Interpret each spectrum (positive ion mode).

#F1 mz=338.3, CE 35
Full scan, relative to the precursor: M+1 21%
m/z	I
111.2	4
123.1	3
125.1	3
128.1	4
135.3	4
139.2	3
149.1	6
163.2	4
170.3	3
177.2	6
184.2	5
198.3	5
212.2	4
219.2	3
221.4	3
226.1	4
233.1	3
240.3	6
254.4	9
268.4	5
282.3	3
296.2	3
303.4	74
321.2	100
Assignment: Best ion formula, uncertain: C22H44NO+. This spectrum alone may not be enough to confirm it. Eluted at 48.1 min.

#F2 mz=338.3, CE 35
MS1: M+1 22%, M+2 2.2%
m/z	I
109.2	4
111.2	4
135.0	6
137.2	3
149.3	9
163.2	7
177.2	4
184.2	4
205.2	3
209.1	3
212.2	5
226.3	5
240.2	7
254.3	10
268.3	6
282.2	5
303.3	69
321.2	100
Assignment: Best ion formula, uncertain: C22H44NO+. This spectrum alone may not be enough to confirm it. Eluted at 48.0 min.

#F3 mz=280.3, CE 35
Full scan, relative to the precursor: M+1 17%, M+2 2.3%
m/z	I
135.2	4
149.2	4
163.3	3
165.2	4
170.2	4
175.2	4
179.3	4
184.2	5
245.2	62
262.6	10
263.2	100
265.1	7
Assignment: Best ion formula, uncertain: C18H34NO+. Another ion of the same compound would help confirm this. Eluted at 48.0 min.

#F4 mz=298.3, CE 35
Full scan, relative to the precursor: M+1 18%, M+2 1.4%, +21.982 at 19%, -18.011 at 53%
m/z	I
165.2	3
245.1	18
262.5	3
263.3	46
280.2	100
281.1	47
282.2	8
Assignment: Best ion formula, uncertain: C18H36NO2+. This scan alone may not settle the call. Eluted at 48.0 min.

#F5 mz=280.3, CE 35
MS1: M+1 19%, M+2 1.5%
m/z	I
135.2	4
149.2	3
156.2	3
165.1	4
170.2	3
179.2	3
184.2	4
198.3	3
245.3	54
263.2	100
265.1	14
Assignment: Best ion formula, uncertain: C18H34NO+. Another ion of the same compound would help confirm this. Eluted at 48.1 min.

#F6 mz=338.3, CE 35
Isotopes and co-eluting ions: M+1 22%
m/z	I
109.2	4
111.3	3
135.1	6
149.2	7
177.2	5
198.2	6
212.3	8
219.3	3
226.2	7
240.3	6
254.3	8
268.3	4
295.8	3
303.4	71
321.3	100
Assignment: Best ion formula, uncertain: C22H44NO+. This spectrum alone may not be enough to confirm it. Eluted at 48.1 min.

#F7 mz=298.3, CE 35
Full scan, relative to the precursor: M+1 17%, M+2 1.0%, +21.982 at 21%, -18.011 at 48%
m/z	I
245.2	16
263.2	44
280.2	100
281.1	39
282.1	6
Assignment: Best ion formula, uncertain: C18H36NO2+. This scan alone may not settle the call. Eluted at 48.1 min.

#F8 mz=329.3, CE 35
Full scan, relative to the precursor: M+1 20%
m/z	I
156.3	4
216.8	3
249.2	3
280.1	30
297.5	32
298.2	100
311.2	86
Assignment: Best ion formula, uncertain: C19H41N2O2+. This spectrum alone may not be enough to confirm it. Eluted at 48.1 min.

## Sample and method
Listed for the study as a whole: Physcomitrium patens, blank sample
Acquired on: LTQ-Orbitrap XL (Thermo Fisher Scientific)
Sample: organism: Physcomitrium patens; tissue: gametophore; treatment: control; strain: Gransden
Data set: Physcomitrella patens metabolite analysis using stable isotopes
